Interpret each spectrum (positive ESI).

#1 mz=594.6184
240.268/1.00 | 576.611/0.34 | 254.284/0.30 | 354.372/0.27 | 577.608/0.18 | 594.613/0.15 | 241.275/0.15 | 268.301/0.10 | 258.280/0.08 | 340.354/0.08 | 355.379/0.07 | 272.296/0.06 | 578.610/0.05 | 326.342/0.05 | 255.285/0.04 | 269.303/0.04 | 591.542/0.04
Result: Tentative composition C39H80NO2+. Elutes at 609 s.
Peaks:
  240.268: C16H34N+
  254.284: C17H36N+
  258.280: C16H36NO+
  272.296: C17H38NO+
  326.342: C21H44NO+
  354.372: C23H48NO+
  594.613: C39H80NO2+ (precursor)

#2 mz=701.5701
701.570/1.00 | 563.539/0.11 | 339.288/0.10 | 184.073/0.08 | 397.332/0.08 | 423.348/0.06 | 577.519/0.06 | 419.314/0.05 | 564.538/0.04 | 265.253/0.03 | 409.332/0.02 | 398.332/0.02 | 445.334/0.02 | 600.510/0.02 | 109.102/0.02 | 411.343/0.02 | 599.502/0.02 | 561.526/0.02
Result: No annotation. Elutes at 635 s.

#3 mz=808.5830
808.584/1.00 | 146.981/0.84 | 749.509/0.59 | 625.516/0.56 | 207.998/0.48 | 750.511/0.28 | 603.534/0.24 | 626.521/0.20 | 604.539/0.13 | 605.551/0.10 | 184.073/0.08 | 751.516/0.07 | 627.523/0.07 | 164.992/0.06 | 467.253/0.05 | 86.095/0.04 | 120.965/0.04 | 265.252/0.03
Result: Ion formula C44H84NNaO8P+; adduct and structure open. Likely class: Glycerophospholipids. Elutes at 790 s.
Peaks:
  146.981: C2H5NaO4P+
  164.992: C2H7NaO5P+
  207.998: C3H8NNaO6P+
  467.253: C23H41NaO6P+
  605.551: C39H73O4+
  749.509: C41H75NaO8P+
  808.584: C44H84NNaO8P+ (precursor)

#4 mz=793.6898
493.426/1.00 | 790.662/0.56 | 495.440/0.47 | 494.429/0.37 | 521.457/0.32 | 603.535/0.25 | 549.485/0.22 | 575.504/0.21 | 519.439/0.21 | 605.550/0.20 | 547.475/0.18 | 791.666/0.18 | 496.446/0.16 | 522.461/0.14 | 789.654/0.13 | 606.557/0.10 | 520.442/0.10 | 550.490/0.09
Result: Tentative composition C49H93O7+. Elutes at 677 s.
Peaks:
  493.426: C31H57O4+
  495.440: C31H59O4+
  519.439: C33H59O4+
  521.457: C33H61O4+
  549.485: C35H65O4+
  575.504: C37H67O4+
  603.535: C39H71O4+
  605.550: C39H73O4+

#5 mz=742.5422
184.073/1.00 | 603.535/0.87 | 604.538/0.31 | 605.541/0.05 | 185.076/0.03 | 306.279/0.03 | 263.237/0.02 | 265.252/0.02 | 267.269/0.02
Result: Tentative composition C41H77NO8P+. Elutes at 547 s.
Peaks:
  184.073: C5H15NO4P+
  603.535: C39H71O4+

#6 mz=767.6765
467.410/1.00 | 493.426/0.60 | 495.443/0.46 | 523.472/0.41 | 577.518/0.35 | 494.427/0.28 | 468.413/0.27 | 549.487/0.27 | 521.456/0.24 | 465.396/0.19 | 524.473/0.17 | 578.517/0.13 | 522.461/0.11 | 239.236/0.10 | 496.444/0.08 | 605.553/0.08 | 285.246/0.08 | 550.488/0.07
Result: Tentative composition C47H91O7+. Elutes at 682 s.
Peaks:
  239.236: C16H31O+
  467.410: C29H55O4+
  493.426: C31H57O4+
  521.456: C33H61O4+
  523.472: C33H63O4+
  549.487: C35H65O4+
  577.518: C37H69O4+
  605.553: C39H73O4+

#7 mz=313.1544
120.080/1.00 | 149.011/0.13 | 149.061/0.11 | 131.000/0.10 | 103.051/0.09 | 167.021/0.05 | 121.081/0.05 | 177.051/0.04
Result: Tentative composition C18H21N2O3+. This ion alone may not settle the call. Elutes at 222 s.
Peaks:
  103.051: C3H7N2O2+
  120.080: C8H10N+

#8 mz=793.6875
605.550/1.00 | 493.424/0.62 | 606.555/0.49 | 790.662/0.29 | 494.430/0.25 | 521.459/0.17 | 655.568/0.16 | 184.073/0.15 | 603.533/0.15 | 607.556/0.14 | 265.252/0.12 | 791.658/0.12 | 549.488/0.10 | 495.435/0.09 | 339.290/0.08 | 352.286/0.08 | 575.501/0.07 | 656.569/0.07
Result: Tentative composition C49H93O7+. Elutes at 635 s.
Peaks:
  184.073: C9H12O4+•
  265.252: C18H33O+
  339.290: C21H39O3+
  493.424: C31H57O4+
  549.488: C35H65O4+
  575.501: C37H67O4+
  603.533: C39H71O4+
  605.550: C39H73O4+

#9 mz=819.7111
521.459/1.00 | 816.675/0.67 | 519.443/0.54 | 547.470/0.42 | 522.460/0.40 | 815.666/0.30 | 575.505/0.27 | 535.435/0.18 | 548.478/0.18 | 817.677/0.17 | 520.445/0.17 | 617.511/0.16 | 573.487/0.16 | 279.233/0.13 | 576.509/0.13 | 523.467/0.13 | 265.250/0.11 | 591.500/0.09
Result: No annotation. Elutes at 668 s.

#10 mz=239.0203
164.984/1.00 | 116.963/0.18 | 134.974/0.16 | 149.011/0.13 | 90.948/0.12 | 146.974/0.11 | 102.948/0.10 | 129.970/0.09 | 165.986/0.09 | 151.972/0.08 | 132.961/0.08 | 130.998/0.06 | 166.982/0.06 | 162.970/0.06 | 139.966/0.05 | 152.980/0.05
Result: Reads as inorganic or metal-containing ion. Elutes at 810 s.

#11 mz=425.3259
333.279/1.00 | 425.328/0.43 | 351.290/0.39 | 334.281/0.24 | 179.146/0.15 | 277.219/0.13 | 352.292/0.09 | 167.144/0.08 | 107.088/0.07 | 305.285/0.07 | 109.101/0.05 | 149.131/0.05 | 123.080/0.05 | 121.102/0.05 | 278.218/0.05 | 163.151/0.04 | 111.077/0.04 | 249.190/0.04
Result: Candidate ion formulas, none certain: C25H45O5+ (44% of fragment height). Top candidate: [M+H]+ of C25H44O5. Assuming C25H45O5+: assigned ions: 351.290 C22H39O3+, 333.279 C22H37O2+, 305.285 C21H37O+, 123.080 C8H11O+, 121.102 C9H13+, 109.101 C8H13+. Elutes at 523 s.

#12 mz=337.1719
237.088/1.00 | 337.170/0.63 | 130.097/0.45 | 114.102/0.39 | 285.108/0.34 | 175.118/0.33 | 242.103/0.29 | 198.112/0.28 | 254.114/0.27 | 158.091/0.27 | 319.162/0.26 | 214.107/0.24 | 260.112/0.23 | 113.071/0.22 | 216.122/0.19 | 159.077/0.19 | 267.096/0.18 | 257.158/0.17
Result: Losses from the precursor: C6H10O5 to 175.118. Fragments with one fitting formula: 130.097 C5H12N3O+, 114.102 C5H12N3+, 113.071 C5H9N2O+. Elutes at 14 s.

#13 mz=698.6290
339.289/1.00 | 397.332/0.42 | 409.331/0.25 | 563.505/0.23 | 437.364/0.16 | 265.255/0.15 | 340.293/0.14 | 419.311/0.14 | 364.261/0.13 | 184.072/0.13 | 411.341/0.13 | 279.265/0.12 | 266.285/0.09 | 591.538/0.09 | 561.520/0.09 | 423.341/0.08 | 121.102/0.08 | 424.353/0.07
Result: C42H84NO6+; most likely C42H80O6 as [M+NH4]+. No structure assigned. Elutes at 601 s.
Peaks:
  184.072: C9H12O4+•
  266.285: C18H36N+
  339.289: C21H39O3+
  397.332: C24H45O4+

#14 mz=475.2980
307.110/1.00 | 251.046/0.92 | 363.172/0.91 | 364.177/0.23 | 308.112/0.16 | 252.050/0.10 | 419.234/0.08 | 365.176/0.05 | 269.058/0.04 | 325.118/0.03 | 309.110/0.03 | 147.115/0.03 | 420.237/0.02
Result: C28H44O4P+; most likely C28H43O4P as [M+H]+. No structure assigned. Elutes at 492 s.
Peaks:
  251.046: C12H12O4P+
  307.110: C16H20O4P+
  363.172: C20H28O4P+
  419.234: C24H36O4P+
Ranked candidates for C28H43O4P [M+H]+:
  0.30 bis(2,4-ditert-butylphenyl) hydrogen phosphate, CC(C)(C)c1ccc(OP(=O)(O)Oc2ccc(C(C)(C)C)cc2C(C)(C)C)c(C(C)(C)C)c1
  0.07 bis(2,6-ditert-butylphenyl) hydrogen phosphate, CC(C)(C)c1cccc(C(C)(C)C)c1OP(=O)(O)Oc1c(C(C)(C)C)cccc1C(C)(C)C
  0.04 CC(C)(C)CC(C)(C)c1ccc(OP(=O)(O)Oc2ccc(C(C)(C)CC(C)(C)C)cc2)cc1
  0.03 bis(3,5-ditert-butylphenyl) hydrogen phosphate, CC(C)(C)c1cc(OP(=O)(O)Oc2cc(C(C)(C)C)cc(C(C)(C)C)c2)cc(C(C)(C)C)c1
  0.56 not listed

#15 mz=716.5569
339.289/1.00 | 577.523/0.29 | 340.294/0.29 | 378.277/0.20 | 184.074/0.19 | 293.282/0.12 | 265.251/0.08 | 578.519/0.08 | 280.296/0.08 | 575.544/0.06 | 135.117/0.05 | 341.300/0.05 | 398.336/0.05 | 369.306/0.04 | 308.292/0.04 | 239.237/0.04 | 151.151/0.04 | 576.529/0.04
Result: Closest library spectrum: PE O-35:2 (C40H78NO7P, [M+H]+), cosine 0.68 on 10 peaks; too weak to name it. Fragments with one fitting formula: 135.117 C10H15+. Elutes at 645 s.

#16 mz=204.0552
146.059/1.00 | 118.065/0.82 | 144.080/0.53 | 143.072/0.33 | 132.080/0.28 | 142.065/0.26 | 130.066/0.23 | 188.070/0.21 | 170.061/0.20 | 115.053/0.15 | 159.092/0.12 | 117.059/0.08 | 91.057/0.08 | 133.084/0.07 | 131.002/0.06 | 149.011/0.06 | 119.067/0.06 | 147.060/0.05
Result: Fragments with one fitting formula: 144.080 C10H10N+, 130.066 C9H8N+. Commonly read as 130.066 (indole methylene), though other structures fit. Elutes at 46 s.

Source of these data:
Source given for the study: food metagenome
Acquired on: maXis
Study design: Untargeted LC-MS/MS metabolomics of non-fermented liquid foods and beverages such as sauces, juices, milks and sodas, from the Global FoodOmics project. Samples are ethanol extracts of diverse food items, with blanks and a standard mix as controls.
This injection: method: C18 RP-UHPLC, positive mode, maXis Impact; extract: ethanol
Data set: GFOP - Food - Plate8 normalLQ
